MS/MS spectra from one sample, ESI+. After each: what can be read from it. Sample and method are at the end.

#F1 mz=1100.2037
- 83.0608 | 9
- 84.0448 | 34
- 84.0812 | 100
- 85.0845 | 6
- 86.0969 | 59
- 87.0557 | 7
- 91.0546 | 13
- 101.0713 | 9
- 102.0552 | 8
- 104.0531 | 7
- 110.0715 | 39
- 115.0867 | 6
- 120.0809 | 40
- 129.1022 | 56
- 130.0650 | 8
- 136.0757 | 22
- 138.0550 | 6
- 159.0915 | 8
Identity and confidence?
Fragments with one fitting formula: 138.0550 C7H8NO2+, 136.0757 C8H10NO+, 130.0650 C9H8N+, 129.1022 C6H13N2O+, 120.0809 C8H10N+, 115.0867 C5H11N2O+, 110.0715 C5H8N3+, 102.0552 C4H8NO2+, 101.0713 C4H9N2O+, 91.0546 C7H7+, 87.0557 C3H7N2O+, 86.0969 C5H12N+, 84.0812 C5H10N+, 84.0448 C4H6NO+, 83.0608 C4H7N2+. Commonly read as 136.0757 (tyrosine immonium), 120.0809 (phenylalanine immonium), 110.0715 (histidine immonium), though other structures fit. RT 166 s.

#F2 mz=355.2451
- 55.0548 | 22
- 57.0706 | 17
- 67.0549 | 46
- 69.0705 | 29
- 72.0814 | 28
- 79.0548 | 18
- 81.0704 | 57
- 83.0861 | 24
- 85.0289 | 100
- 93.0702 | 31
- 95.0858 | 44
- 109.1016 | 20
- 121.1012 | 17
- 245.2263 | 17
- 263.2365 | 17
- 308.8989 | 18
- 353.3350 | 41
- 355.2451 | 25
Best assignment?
C18H36NaO5+; most likely C18H36O5 as [M+Na]+. No structure assigned. (p = 0.82). RT 166 s.
Fragment ions: 55.0548 C4H7+; 57.0706 C4H9+; 67.0549 C5H7+; 69.0705 C5H9+; 79.0548 C6H7+; 81.0704 C6H9+; 83.0861 C6H11+; 85.0289 C4H5O2+; 93.0702 C7H9+; 95.0858 C7H11+; 109.1016 C8H13+; 121.1012 C9H13+; 355.2451 C18H36NaO5+ (precursor)

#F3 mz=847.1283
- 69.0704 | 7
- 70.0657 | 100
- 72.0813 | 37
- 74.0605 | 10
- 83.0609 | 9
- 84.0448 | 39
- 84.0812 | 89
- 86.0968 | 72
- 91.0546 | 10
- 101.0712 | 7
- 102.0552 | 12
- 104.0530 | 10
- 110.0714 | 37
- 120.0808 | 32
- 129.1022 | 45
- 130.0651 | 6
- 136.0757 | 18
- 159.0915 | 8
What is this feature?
Fragments with one fitting formula: 136.0757 C8H10NO+, 130.0651 C9H8N+, 129.1022 C6H13N2O+, 120.0808 C8H10N+, 110.0714 C5H8N3+, 102.0552 C4H8NO2+, 101.0712 C4H9N2O+, 91.0546 C7H7+, 86.0968 C5H12N+, 84.0812 C5H10N+, 84.0448 C4H6NO+, 83.0609 C4H7N2+, 74.0605 C3H8NO+, 72.0813 C4H10N+, 70.0657 C4H8N+, 69.0704 C5H9+. Commonly read as 136.0757 (tyrosine immonium), 120.0808 (phenylalanine immonium), 110.0714 (histidine immonium), though other structures fit. RT 166 s.

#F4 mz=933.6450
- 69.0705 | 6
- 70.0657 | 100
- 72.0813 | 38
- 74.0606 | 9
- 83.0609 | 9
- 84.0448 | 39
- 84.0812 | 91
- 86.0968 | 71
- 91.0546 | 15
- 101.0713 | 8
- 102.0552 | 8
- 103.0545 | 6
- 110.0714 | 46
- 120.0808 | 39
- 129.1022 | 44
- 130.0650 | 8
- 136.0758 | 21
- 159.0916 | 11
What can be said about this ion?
Fragments with one fitting formula: 159.0916 C10H11N2+, 136.0758 C8H10NO+, 130.0650 C9H8N+, 129.1022 C6H13N2O+, 120.0808 C8H10N+, 110.0714 C5H8N3+, 103.0545 C8H7+, 102.0552 C4H8NO2+, 101.0713 C4H9N2O+, 91.0546 C7H7+, 86.0968 C5H12N+, 84.0812 C5H10N+, 84.0448 C4H6NO+, 83.0609 C4H7N2+, 74.0606 C3H8NO+, 72.0813 C4H10N+, 70.0657 C4H8N+, 69.0705 C5H9+. Commonly read as 136.0758 (tyrosine immonium), 120.0808 (phenylalanine immonium), 110.0714 (histidine immonium), though other structures fit. RT 167 s.

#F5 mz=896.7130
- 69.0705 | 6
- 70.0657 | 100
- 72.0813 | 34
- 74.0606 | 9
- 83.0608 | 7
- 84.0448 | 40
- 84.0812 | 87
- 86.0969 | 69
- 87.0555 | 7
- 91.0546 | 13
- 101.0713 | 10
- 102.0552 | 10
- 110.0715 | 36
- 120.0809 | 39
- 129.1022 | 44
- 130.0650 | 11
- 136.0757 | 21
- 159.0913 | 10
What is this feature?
Fragments with one fitting formula: 136.0757 C8H10NO+, 130.0650 C9H8N+, 129.1022 C6H13N2O+, 120.0809 C8H10N+, 110.0715 C5H8N3+, 102.0552 C4H8NO2+, 101.0713 C4H9N2O+, 91.0546 C7H7+, 87.0555 C3H7N2O+, 86.0969 C5H12N+, 84.0812 C5H10N+, 84.0448 C4H6NO+, 83.0608 C4H7N2+, 74.0606 C3H8NO+, 72.0813 C4H10N+, 70.0657 C4H8N+, 69.0705 C5H9+. Commonly read as 136.0757 (tyrosine immonium), 120.0809 (phenylalanine immonium), 110.0715 (histidine immonium), though other structures fit. RT 167 s.

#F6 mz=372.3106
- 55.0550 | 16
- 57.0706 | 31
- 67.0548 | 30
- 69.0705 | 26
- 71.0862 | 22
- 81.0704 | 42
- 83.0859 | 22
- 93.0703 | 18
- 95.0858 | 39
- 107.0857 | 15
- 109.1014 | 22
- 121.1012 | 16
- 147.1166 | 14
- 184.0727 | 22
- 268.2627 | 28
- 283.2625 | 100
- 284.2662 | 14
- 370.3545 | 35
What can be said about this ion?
The ion is C21H42NO4+. (p = 0.96). RT 179 s.
Fragment ions: 55.0550 C4H7+; 57.0706 C4H9+; 67.0548 C5H7+; 69.0705 C5H9+; 71.0862 C5H11+; 81.0704 C6H9+; 83.0859 C6H11+; 93.0703 C7H9+; 95.0858 C7H11+; 107.0857 C8H11+; 109.1014 C8H13+; 121.1012 C9H13+; 147.1166 C11H15+

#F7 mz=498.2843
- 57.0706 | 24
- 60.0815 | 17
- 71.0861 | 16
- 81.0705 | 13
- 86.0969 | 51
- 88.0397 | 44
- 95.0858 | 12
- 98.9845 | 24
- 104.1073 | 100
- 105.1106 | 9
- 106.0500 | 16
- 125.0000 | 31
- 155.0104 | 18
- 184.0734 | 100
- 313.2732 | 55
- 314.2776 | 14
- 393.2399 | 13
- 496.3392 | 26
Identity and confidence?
A weak lead: LPS 16:0, C22H44NO9P, [M+H]+. (p = 0.67). RT 180 s.
Fragment ions: 57.0706 C4H9+; 60.0815 C3H10N+; 71.0861 C5H11+; 81.0705 C6H9+; 86.0969 C5H12N+; 88.0397 C3H6NO2+; 95.0858 C7H11+; 98.9845 H4O4P+; 104.1073 C5H14NO+; 106.0500 C3H8NO3+; 125.0000 C2H6O4P+; 155.0104 C3H8O5P+; 184.0734 C5H15NO4P+; 393.2399 C19H38O6P+

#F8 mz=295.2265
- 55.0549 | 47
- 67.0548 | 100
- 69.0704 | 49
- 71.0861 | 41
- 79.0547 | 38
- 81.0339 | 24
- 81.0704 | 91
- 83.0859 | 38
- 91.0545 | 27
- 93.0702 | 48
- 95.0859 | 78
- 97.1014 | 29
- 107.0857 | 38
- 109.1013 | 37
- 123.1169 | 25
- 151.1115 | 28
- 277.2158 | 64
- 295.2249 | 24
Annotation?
C18H31O3+; most likely C18H30O3 as [M+H]+. No structure assigned. Class: Fatty Acyls. (p = 0.80). RT 186 s.
Fragment ions: 55.0549 C4H7+; 67.0548 C5H7+; 69.0704 C5H9+; 71.0861 C5H11+; 79.0547 C6H7+; 81.0339 C5H5O+; 81.0704 C6H9+; 83.0859 C6H11+; 91.0545 C7H7+; 93.0702 C7H9+; 95.0859 C7H11+; 97.1014 C7H13+; 107.0857 C8H11+; 109.1013 C8H13+; 123.1169 C9H15+; 151.1115 C10H15O+; 295.2249 C18H31O3+ (precursor)

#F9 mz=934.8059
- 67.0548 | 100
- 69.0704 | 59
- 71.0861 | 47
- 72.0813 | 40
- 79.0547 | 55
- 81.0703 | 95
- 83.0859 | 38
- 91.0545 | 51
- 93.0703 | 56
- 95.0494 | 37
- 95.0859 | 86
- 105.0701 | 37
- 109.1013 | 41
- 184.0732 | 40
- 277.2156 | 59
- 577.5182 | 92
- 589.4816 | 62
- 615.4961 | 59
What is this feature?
Fragments with one fitting formula: 109.1013 C8H13+, 105.0701 C8H9+, 95.0859 C7H11+, 95.0494 C6H7O+, 93.0703 C7H9+, 91.0545 C7H7+, 83.0859 C6H11+, 81.0703 C6H9+, 79.0547 C6H7+, 72.0813 C4H10N+, 71.0861 C5H11+, 69.0704 C5H9+, 67.0548 C5H7+. Commonly read as 91.0545 (benzyl or tropylium), though other structures fit. RT 207 s.

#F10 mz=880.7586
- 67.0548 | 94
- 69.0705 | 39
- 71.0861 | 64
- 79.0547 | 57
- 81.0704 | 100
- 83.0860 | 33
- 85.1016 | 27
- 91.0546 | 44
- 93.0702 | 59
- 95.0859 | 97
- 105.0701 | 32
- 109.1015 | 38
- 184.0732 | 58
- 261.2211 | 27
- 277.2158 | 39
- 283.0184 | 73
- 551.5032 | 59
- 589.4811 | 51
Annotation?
Fragments with one fitting formula: 109.1015 C8H13+, 105.0701 C8H9+, 95.0859 C7H11+, 93.0702 C7H9+, 91.0546 C7H7+, 85.1016 C6H13+, 83.0860 C6H11+, 81.0704 C6H9+, 79.0547 C6H7+, 71.0861 C5H11+, 69.0705 C5H9+, 67.0548 C5H7+. Commonly read as 91.0546 (benzyl or tropylium), though other structures fit. RT 210 s.

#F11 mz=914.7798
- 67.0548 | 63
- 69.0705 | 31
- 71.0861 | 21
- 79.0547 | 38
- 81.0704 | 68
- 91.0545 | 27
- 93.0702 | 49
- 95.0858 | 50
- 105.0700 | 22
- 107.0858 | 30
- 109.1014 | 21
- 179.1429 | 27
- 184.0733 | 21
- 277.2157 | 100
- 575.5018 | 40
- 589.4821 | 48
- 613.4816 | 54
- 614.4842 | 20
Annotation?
Ion formula probably C57H104NO7+. (p = 0.58). RT 215 s.
Fragment ions: 67.0548 C5H7+; 69.0705 C5H9+; 71.0861 C5H11+; 79.0547 C6H7+; 81.0704 C6H9+; 91.0545 C7H7+; 93.0702 C7H9+; 95.0858 C7H11+; 105.0700 C8H9+; 107.0858 C8H11+; 109.1014 C8H13+; 179.1429 C12H19O+; 184.0733 C9H12O4+•

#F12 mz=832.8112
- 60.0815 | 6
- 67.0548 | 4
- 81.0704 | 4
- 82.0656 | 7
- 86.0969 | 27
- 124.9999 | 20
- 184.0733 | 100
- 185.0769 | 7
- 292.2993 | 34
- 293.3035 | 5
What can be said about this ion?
Fragments with one fitting formula: 86.0969 C5H12N+, 82.0656 C5H8N+. RT 218 s.

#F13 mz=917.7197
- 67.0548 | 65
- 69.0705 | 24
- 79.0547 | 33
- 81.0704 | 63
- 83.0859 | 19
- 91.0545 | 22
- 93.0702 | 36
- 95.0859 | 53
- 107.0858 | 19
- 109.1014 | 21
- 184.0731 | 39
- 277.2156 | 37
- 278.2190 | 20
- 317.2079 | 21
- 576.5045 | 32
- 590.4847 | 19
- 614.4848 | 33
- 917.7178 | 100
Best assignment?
Fragments with one fitting formula: 109.1014 C8H13+, 107.0858 C8H11+, 95.0859 C7H11+, 93.0702 C7H9+, 91.0545 C7H7+, 83.0859 C6H11+, 81.0704 C6H9+, 79.0547 C6H7+, 69.0705 C5H9+, 67.0548 C5H7+. Commonly read as 91.0545 (benzyl or tropylium), though other structures fit. RT 241 s.

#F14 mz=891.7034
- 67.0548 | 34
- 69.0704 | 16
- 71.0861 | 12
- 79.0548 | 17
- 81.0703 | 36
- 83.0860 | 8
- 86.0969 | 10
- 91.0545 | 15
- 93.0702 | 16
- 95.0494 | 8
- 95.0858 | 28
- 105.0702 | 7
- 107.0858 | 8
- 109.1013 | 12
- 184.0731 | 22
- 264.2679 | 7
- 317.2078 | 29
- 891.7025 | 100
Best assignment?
Fragments with one fitting formula: 109.1013 C8H13+, 107.0858 C8H11+, 105.0702 C8H9+, 95.0858 C7H11+, 95.0494 C6H7O+, 93.0702 C7H9+, 91.0545 C7H7+, 86.0969 C5H12N+, 83.0860 C6H11+, 81.0703 C6H9+, 79.0548 C6H7+, 71.0861 C5H11+, 69.0704 C5H9+, 67.0548 C5H7+. Commonly read as 91.0545 (benzyl or tropylium), though other structures fit. RT 245 s.

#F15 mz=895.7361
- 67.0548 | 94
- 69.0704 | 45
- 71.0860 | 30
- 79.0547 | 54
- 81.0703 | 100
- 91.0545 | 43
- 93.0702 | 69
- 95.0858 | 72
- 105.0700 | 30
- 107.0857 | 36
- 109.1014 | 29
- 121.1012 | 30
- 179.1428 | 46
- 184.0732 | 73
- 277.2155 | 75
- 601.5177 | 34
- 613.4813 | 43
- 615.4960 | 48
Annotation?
Fragments with one fitting formula: 121.1012 C9H13+, 109.1014 C8H13+, 107.0857 C8H11+, 105.0700 C8H9+, 95.0858 C7H11+, 93.0702 C7H9+, 91.0545 C7H7+, 81.0703 C6H9+, 79.0547 C6H7+, 71.0860 C5H11+, 69.0704 C5H9+, 67.0548 C5H7+. Commonly read as 91.0545 (benzyl or tropylium), though other structures fit. RT 247 s.

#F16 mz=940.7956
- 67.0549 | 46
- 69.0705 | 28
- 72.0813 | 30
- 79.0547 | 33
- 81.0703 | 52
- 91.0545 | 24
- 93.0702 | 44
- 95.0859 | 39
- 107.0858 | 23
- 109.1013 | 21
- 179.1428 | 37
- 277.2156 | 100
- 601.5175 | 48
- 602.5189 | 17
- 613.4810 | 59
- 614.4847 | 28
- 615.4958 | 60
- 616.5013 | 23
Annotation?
Ion formula probably C59H106NO7+. (p = 0.55). RT 250 s.
Fragment ions: 67.0549 C5H7+; 69.0705 C5H9+; 79.0547 C6H7+; 81.0703 C6H9+; 91.0545 C7H7+; 93.0702 C7H9+; 95.0859 C7H11+; 107.0858 C8H11+; 109.1013 C8H13+; 179.1428 C12H19O+

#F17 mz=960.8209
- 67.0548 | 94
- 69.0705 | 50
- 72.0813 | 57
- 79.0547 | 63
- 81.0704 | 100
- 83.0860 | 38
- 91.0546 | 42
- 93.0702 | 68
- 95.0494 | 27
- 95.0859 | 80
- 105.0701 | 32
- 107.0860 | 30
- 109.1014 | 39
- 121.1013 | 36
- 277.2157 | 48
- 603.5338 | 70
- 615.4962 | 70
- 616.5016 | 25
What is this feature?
Fragments with one fitting formula: 121.1013 C9H13+, 109.1014 C8H13+, 107.0860 C8H11+, 105.0701 C8H9+, 95.0859 C7H11+, 95.0494 C6H7O+, 93.0702 C7H9+, 91.0546 C7H7+, 83.0860 C6H11+, 81.0704 C6H9+, 79.0547 C6H7+, 72.0813 C4H10N+, 69.0705 C5H9+, 67.0548 C5H7+. Commonly read as 91.0546 (benzyl or tropylium), though other structures fit. RT 262 s.

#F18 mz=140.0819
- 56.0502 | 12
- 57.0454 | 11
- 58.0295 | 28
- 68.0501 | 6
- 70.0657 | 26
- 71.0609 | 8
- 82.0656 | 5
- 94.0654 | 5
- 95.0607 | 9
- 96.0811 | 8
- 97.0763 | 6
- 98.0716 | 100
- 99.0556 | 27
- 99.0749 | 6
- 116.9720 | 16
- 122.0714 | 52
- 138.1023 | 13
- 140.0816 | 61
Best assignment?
C6H10N3O+; most likely C6H9N3O as [M+H]+. No structure assigned. (p = 0.85). RT 263 s.
Fragment ions: 56.0502 C3H6N+; 57.0454 C2H5N2+; 58.0295 C2H4NO+; 68.0501 C4H6N+; 70.0657 C4H8N+; 71.0609 C3H7N2+; 82.0656 C5H8N+; 95.0607 C5H7N2+; 97.0763 C5H9N2+; 98.0716 C4H8N3+; 99.0556 C4H7N2O+; 122.0714 C6H8N3+; 140.0816 C6H10N3O+ (precursor)

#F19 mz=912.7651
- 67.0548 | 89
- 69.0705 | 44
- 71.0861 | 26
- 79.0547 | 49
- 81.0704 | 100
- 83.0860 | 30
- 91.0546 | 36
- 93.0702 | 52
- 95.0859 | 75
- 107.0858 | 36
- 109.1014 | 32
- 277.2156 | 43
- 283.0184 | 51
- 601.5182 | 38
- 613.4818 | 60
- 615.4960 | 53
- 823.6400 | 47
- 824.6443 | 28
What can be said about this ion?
Ion formula probably C57H102NO7+. This spectrum alone may not be enough to confirm it. (p = 0.54). RT 274 s.
Fragment ions: 67.0548 C5H7+; 69.0705 C5H9+; 71.0861 C5H11+; 79.0547 C6H7+; 81.0704 C6H9+; 83.0860 C6H11+; 91.0546 C7H7+; 93.0702 C7H9+; 95.0859 C7H11+; 107.0858 C8H11+; 109.1014 C8H13+

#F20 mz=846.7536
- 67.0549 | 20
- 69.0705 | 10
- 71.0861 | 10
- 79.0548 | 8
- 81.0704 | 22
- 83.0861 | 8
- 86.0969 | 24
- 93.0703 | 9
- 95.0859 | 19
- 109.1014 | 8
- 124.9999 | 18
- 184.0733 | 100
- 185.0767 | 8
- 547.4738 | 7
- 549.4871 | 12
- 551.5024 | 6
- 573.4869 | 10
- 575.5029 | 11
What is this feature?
Fragments with one fitting formula: 109.1014 C8H13+, 95.0859 C7H11+, 93.0703 C7H9+, 86.0969 C5H12N+, 83.0861 C6H11+, 81.0704 C6H9+, 79.0548 C6H7+, 71.0861 C5H11+, 69.0705 C5H9+, 67.0549 C5H7+. RT 281 s.

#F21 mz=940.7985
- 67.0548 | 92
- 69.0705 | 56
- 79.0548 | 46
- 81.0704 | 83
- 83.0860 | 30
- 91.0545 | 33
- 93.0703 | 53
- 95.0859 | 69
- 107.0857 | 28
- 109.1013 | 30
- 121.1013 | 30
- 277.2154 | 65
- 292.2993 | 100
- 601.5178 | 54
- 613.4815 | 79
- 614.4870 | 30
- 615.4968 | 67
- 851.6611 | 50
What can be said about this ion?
Ion formula probably C59H106NO7+. (p = 0.55). RT 282 s.
Fragment ions: 67.0548 C5H7+; 69.0705 C5H9+; 79.0548 C6H7+; 81.0704 C6H9+; 83.0860 C6H11+; 91.0545 C7H7+; 93.0703 C7H9+; 95.0859 C7H11+; 107.0857 C8H11+; 109.1013 C8H13+; 121.1013 C9H13+

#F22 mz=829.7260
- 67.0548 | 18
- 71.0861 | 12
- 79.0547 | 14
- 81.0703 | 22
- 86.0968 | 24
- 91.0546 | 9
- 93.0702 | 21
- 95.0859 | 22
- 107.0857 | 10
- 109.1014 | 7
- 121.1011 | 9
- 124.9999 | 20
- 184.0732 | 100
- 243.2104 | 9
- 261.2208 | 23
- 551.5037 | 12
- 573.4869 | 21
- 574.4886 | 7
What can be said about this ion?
Fragments with one fitting formula: 121.1011 C9H13+, 109.1014 C8H13+, 107.0857 C8H11+, 95.0859 C7H11+, 93.0702 C7H9+, 91.0546 C7H7+, 86.0968 C5H12N+, 81.0703 C6H9+, 79.0547 C6H7+, 71.0861 C5H11+, 67.0548 C5H7+. RT 284 s.

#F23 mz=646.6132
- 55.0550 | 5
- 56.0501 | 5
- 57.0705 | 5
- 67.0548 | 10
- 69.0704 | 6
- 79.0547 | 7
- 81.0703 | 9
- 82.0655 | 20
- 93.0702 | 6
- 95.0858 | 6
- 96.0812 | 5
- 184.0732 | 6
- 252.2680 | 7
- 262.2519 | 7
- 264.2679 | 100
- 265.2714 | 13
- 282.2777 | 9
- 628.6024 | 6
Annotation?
The ion is C42H80NO3+. RT 293 s.

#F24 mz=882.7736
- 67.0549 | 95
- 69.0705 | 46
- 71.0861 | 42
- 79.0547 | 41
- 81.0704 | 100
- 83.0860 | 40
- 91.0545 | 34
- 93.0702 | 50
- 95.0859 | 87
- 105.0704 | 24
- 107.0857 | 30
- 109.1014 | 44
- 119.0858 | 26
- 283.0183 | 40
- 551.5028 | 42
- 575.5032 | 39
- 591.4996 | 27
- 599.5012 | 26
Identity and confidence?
Fragments with one fitting formula: 119.0858 C9H11+, 109.1014 C8H13+, 107.0857 C8H11+, 105.0704 C8H9+, 95.0859 C7H11+, 93.0702 C7H9+, 91.0545 C7H7+, 83.0860 C6H11+, 81.0704 C6H9+, 79.0547 C6H7+, 71.0861 C5H11+, 69.0705 C5H9+, 67.0549 C5H7+. Commonly read as 91.0545 (benzyl or tropylium), though other structures fit. RT 304 s.

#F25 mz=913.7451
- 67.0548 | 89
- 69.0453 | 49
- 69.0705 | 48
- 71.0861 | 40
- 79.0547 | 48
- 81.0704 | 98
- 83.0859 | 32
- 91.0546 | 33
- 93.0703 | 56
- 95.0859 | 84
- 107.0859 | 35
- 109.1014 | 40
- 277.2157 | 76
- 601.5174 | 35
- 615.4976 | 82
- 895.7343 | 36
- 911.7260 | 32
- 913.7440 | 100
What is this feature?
Fragments with one fitting formula: 109.1014 C8H13+, 107.0859 C8H11+, 95.0859 C7H11+, 93.0703 C7H9+, 91.0546 C7H7+, 83.0859 C6H11+, 81.0704 C6H9+, 79.0547 C6H7+, 71.0861 C5H11+, 69.0705 C5H9+, 69.0453 C3H5N2+, 67.0548 C5H7+. Commonly read as 91.0546 (benzyl or tropylium), though other structures fit. RT 312 s.

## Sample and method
Instrument: Q Exactive Plus
Preparation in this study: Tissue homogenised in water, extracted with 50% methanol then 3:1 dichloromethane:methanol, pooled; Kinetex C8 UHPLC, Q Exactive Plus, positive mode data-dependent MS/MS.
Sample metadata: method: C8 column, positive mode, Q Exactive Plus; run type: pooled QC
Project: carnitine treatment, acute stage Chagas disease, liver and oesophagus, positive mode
